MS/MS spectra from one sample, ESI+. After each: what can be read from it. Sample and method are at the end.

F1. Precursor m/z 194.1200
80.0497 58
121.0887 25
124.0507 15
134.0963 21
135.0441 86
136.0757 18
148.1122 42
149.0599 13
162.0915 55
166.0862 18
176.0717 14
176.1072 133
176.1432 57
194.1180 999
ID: C11H16NO2+; most likely C11H15NO2 as [M+H]+. No structure assigned. Observed at 140 s.
Peak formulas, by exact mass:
m/z 80.0497 C5H6N+
m/z 121.0887 C8H11N+•
m/z 134.0963 C9H12N+
m/z 135.0441 C8H7O2+
m/z 136.0757 C8H10NO+
m/z 148.1122 C10H14N+
m/z 149.0599 C9H9O2+
m/z 162.0915 C10H12NO+
m/z 166.0862 C9H12NO2+
m/z 176.1072 C11H14NO+
m/z 194.1180 precursor

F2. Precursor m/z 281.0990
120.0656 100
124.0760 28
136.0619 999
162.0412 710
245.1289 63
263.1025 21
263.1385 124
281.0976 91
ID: [M+H]+ of C10H12N6O4; best candidate, uncertain: 3-hydroxy-2-(7H-purin-6-ylcarbamoylamino)butanoic acid, CC(O)C(NC(=O)Nc1ncnc2nc[nH]c12)C(=O)O. Observed at 143 s.
Peak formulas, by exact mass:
m/z 120.0656 C4H10NO3+
m/z 136.0619 C5H6N5+
m/z 162.0412 C6H4N5O+
m/z 281.0976 precursor
Structure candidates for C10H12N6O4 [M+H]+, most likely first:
65% 3-hydroxy-2-(7H-purin-6-ylcarbamoylamino)butanoic acid, CC(O)C(NC(=O)Nc1ncnc2nc[nH]c12)C(=O)O
35% other

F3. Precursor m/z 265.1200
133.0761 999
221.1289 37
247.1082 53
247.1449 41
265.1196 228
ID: Low-mass fragments fit 133.0761 C8H9N2+. Formula candidates: C14H13N6+, score 0.15. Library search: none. Observed at 143 s.

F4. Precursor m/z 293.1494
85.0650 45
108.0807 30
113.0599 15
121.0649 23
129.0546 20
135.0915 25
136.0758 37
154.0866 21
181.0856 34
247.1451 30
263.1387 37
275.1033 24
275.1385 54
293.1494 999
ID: Composition C15H21N2O4+; not identified further. A better scan would help confirm this. Observed at 143 s.
Peak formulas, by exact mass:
m/z 85.0650 C5H9O+
m/z 108.0807 C7H10N+
m/z 113.0599 C6H9O2+
m/z 121.0649 C8H9O+
m/z 129.0546 C6H9O3+
m/z 135.0915 C8H11N2+
m/z 136.0758 C8H10NO+
m/z 154.0866 C8H12NO2+
m/z 181.0856 C10H13O3+
m/z 247.1451 C14H19N2O2+
m/z 263.1387 C14H19N2O3+
m/z 275.1385 C15H19N2O3+
m/z 293.1494 precursor

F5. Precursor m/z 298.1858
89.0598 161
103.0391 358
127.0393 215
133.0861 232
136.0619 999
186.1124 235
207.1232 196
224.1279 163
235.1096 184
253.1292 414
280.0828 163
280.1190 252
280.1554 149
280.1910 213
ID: Best ion formula, uncertain: C12H28NO7+. Observed at 144 s.

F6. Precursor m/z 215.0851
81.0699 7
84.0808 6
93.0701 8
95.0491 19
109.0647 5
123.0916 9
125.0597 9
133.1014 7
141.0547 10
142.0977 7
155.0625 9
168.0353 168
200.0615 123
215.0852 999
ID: Formula candidates: C9H15N2O2S+, score 0.86. If right, neutral C9H14N2O2S, [M+H]+. Under C9H15N2O2S+: fragment formulas: 125.0597 C7H9O2+, 123.0916 C7H11N2+, 95.0491 C6H7O+, 93.0701 C7H9+, 81.0699 C6H9+. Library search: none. Observed at 144 s.

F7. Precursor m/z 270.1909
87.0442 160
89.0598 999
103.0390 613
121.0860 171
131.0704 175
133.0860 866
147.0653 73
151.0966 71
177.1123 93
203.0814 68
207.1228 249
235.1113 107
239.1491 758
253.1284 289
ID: [M+NH4]+ of C11H24O6; best candidate, uncertain: 2,5,8,11,14-Pentaoxahexadecan-16-ol, COCCOCCOCCOCCOCCO. A better scan would help confirm this. Observed at 144 s.
Peak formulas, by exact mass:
m/z 87.0442 C4H7O2+
m/z 89.0598 C4H9O2+
m/z 103.0390 C4H7O3+
m/z 121.0860 C5H13O3+
m/z 131.0704 C6H11O3+
m/z 133.0860 C6H13O3+
m/z 147.0653 C6H11O4+
m/z 151.0966 C6H15O4+
m/z 177.1123 C8H17O4+
m/z 207.1228 C9H19O5+
m/z 239.1491 C10H23O6+
Structure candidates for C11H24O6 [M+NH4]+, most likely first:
55% 2,5,8,11,14-Pentaoxahexadecan-16-ol, COCCOCCOCCOCCOCCO
45% other

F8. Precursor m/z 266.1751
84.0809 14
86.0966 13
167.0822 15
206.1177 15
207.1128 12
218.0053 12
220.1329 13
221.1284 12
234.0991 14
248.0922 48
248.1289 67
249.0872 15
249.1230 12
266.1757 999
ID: Composition C15H24NO3+; not identified further. Observed at 147 s.

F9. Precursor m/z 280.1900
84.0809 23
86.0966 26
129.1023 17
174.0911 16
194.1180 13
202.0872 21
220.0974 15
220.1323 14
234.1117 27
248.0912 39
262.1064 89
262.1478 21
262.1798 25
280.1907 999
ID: Reads as calcium adduct ion (CaC10H30N3O3+). Observed at 151 s.

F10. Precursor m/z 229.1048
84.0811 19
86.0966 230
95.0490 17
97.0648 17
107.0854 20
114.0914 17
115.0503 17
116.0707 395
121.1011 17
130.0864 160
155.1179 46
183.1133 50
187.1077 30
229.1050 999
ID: Low-mass fragments fit 155.1179 C8H15N2O+, 86.0966 C5H12N+. Commonly read as 86.0966 (leucine or isoleucine immonium), though other structures fit. Formula candidates: C7H13N6O3+, score 0.10. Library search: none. Observed at 152 s.

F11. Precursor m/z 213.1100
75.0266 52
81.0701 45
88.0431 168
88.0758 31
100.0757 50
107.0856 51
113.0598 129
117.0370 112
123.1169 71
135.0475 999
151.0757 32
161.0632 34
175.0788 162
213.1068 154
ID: Formula: undetermined. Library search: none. Observed at 152 s.

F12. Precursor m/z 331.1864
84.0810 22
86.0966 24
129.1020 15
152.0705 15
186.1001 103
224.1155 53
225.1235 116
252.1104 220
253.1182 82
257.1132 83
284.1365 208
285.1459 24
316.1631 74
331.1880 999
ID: C15H27N2O6+; most likely C15H26N2O6 as [M+H]+. No structure assigned. Observed at 155 s.
Peak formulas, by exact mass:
m/z 84.0810 C5H10N+
m/z 86.0966 C5H12N+
m/z 129.1020 C6H13N2O+
m/z 152.0705 C8H10NO2+
m/z 224.1155 C11H16N2O3+•
m/z 225.1235 C11H17N2O3+
m/z 252.1104 C12H16N2O4+•
m/z 253.1182 C12H17N2O4+
m/z 257.1132 C11H17N2O5+
m/z 284.1365 C13H20N2O5+•
m/z 316.1631 C14H24N2O6+•
m/z 331.1880 precursor
Structure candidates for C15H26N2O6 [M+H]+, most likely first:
11% CN=C1CC(O)(CO)CC(NC(C(=O)OC)C(C)OC)=C1OC (in silico)
89% other

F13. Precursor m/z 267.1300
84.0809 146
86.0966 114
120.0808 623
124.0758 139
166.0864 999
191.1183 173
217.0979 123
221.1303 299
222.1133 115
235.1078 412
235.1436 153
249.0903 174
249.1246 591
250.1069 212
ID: Low-mass fragments fit 124.0758 C7H10NO+, 86.0966 C5H12N+, 84.0809 C5H10N+. Formula: undetermined. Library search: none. Observed at 156 s.

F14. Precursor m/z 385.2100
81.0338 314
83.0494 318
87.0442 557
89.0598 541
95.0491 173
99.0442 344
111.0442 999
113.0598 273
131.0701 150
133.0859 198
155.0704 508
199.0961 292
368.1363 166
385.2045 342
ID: Low-mass fragments fit 155.0704 C8H11O3+, 133.0859 C6H13O3+, 131.0701 C6H11O3+, 113.0598 C6H9O2+, 111.0442 C6H7O2+, 99.0442 C5H7O2+, 95.0491 C6H7O+, 89.0598 C4H9O2+, 87.0442 C4H7O2+, 83.0494 C5H7O+, 81.0338 C5H5O+. Commonly read as 133.0859 (polyethylene glycol unit), 89.0598 (polyethylene glycol unit), though other structures fit. Formula: undetermined. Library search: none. Observed at 156 s.

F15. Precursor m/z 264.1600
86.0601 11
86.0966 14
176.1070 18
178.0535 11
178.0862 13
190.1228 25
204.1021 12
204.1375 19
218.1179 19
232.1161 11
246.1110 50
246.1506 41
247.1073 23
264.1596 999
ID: Best ion formula, uncertain: C15H22NO3+. Observed at 157 s.
Peak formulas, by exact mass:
m/z 86.0601 C4H8NO+
m/z 86.0966 C5H12N+
m/z 176.1070 C11H14NO+
m/z 178.0862 C10H12NO2+
m/z 190.1228 C12H16NO+
m/z 204.1021 C12H14NO2+
m/z 204.1375 C13H18NO+
m/z 218.1179 C13H16NO2+
m/z 264.1596 precursor

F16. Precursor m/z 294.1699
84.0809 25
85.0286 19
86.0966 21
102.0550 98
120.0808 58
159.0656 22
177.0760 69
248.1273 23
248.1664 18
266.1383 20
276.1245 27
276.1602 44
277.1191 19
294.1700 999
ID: Composition C16H24NO4+; not identified further. A better scan would help confirm this. Observed at 157 s.
Peak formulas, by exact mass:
m/z 84.0809 C5H10N+
m/z 85.0286 C4H5O2+
m/z 86.0966 C5H12N+
m/z 102.0550 C4H8NO2+
m/z 120.0808 C8H10N+
m/z 159.0656 C7H11O4+
m/z 266.1383 C14H20NO4+
m/z 276.1602 C16H22NO3+
m/z 294.1700 precursor

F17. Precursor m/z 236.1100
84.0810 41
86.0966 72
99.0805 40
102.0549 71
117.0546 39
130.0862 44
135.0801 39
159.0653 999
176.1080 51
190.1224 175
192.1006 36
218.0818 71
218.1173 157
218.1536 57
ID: Low-mass fragments fit 86.0966 C5H12N+. Formula: undetermined. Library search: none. Observed at 157 s.

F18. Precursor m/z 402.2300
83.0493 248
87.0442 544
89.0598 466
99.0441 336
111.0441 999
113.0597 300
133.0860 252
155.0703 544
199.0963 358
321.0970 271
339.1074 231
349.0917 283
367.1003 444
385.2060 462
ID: Low-mass fragments fit 155.0703 C8H11O3+, 133.0860 C6H13O3+, 113.0597 C6H9O2+, 111.0441 C6H7O2+, 99.0441 C5H7O2+, 89.0598 C4H9O2+, 87.0442 C4H7O2+, 83.0493 C5H7O+. Commonly read as 133.0860 (polyethylene glycol unit), 89.0598 (polyethylene glycol unit), though other structures fit. Formula candidates: C20H36NO5S+, score 0.41. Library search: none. Observed at 157 s.

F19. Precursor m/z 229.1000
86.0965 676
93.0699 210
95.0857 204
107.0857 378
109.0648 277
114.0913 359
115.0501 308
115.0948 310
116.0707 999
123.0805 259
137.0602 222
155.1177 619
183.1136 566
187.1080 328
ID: Low-mass fragments fit 155.1177 C8H15N2O+, 137.0602 C8H9O2+, 123.0805 C8H11O+, 116.0707 C5H10NO2+, 115.0501 C4H7N2O2+, 114.0913 C6H12NO+, 109.0648 C7H9O+, 107.0857 C8H11+, 95.0857 C7H11+, 93.0699 C7H9+, 86.0965 C5H12N+. Commonly read as 86.0965 (leucine or isoleucine immonium), though other structures fit. Formula candidates: C10H17N2O2S+, score 0.20. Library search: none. Observed at 158 s.

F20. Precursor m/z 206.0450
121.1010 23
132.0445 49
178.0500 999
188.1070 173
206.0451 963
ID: [M+H]+ of C10H7NO4; best candidate, uncertain: xanthurenic acid, O=C(O)c1cc(O)c2cccc(O)c2n1. Observed at 158 s.
Peak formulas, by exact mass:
m/z 132.0445 C8H6NO+
m/z 178.0500 C9H8NO3+
m/z 206.0451 precursor
Structure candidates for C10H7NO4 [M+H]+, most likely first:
58% xanthurenic acid, O=C(O)c1cc(O)c2cccc(O)c2n1
5% 6-hydroxykynurenic acid, O=C(O)c1cc(=O)c2cc(O)ccc2[nH]1
37% other

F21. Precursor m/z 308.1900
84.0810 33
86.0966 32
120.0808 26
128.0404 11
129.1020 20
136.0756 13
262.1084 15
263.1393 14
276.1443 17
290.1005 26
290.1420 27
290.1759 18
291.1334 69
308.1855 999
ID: Low-mass fragments fit 120.0808 C8H10N+, 86.0966 C5H12N+, 84.0810 C5H10N+. Commonly read as 120.0808 (phenylalanine immonium), 86.0966 (leucine or isoleucine immonium), 84.0810 (lysine or pipecolate immonium), though other structures fit. Formula: undetermined. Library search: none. Observed at 162 s.

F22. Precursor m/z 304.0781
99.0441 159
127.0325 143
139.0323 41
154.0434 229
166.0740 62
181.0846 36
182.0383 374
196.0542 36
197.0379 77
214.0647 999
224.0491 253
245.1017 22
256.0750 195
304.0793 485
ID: Mass differences fit CH4S to 256.0750. Low-mass fragments fit 99.0441 C5H7O2+. Formula candidates: C11H18N3O3S2+, score 0.14. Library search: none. Observed at 162 s.

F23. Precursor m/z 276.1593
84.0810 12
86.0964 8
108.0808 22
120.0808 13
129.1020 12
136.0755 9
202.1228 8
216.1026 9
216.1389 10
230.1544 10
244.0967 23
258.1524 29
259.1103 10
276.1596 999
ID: Composition C16H22NO3+; not identified further. Observed at 162 s.
Peak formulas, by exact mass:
m/z 84.0810 C5H10N+
m/z 86.0964 C5H12N+
m/z 108.0808 C7H10N+
m/z 120.0808 C8H10N+
m/z 136.0755 C8H10NO+
m/z 202.1228 C13H16NO+
m/z 216.1026 C13H14NO2+
m/z 216.1389 C14H18NO+
m/z 230.1544 C15H20NO+
m/z 276.1596 precursor

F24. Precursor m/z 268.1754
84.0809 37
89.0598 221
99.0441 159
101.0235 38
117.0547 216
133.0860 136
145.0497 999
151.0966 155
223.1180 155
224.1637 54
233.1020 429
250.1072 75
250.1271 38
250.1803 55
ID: C11H26NO6+; most likely C11H22O6 as [M+NH4]+. No structure assigned. Observed at 166 s.
Peak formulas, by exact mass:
m/z 89.0598 C4H9O2+
m/z 99.0441 C5H7O2+
m/z 117.0547 C5H9O3+
m/z 133.0860 C6H13O3+
m/z 145.0497 C6H9O4+
m/z 151.0966 C6H15O4+
m/z 223.1180 C9H19O6+

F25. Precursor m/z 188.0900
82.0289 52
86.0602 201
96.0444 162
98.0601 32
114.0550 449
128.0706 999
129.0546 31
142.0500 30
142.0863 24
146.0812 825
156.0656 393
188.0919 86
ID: C8H14NO4+; most likely C8H13NO4 as [M+H]+. No structure assigned. Observed at 166 s.
Peak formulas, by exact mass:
m/z 82.0289 C4H4NO+
m/z 86.0602 C4H8NO+
m/z 96.0444 C5H6NO+
m/z 114.0550 C5H8NO2+
m/z 128.0706 C6H10NO2+
m/z 146.0812 C6H12NO3+
m/z 156.0656 C7H10NO3+
m/z 188.0919 precursor

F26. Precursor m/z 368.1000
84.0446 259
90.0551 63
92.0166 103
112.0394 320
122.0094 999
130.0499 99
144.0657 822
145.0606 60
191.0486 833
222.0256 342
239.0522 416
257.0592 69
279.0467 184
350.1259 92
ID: Low-mass fragments fit 145.0606 C5H9N2O3+, 144.0657 C6H10NO3+, 130.0499 C5H8NO3+, 112.0394 C5H6NO2+, 90.0551 C3H8NO2+, 84.0446 C4H6NO+. Commonly read as 84.0446 (glutamate or glutamine fragment), though other structures fit. Formula: undetermined. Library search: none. Observed at 168 s.

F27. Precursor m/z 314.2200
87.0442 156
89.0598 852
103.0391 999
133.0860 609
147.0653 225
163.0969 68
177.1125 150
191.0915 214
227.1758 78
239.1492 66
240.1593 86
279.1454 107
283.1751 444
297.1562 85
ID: Low-mass fragments fit 103.0391 C4H7O3+, 89.0598 C4H9O2+, 87.0442 C4H7O2+. Commonly read as 89.0598 (polyethylene glycol unit), though other structures fit. Formula: undetermined. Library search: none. Observed at 170 s.

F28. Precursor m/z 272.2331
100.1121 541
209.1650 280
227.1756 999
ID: Mass differences fit C2H7N to 227.1756. Formula candidates: C14H30N3O2+, score 0.77. If right, neutral C14H29N3O2, [M+H]+. Under C14H30N3O2+: fragments: 227.1756 C12H23N2O2+, 209.1650 C12H21N2O+, 100.1121 C6H14N+. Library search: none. Observed at 171 s.

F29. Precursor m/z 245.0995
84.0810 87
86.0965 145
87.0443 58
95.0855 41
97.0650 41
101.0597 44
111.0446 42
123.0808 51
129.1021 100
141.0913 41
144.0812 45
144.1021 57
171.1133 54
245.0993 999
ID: Low-mass fragments fit 171.1133 C8H15N2O2+, 129.1021 C6H13N2O+, 101.0597 C5H9O2+, 95.0855 C7H11+, 87.0443 C4H7O2+, 86.0965 C5H12N+, 84.0810 C5H10N+. Commonly read as 86.0965 (leucine or isoleucine immonium), 84.0810 (lysine or pipecolate immonium), though other structures fit. Formula candidates: C7H13N6O4+, score 0.17. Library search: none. Observed at 171 s.

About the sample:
Source given for the study: environmental samples
Mass spectrometer: Q Exactive
Material: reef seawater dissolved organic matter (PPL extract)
Setting: coral reef, Moorea
Extract: solid-phase extraction (PPL)
Data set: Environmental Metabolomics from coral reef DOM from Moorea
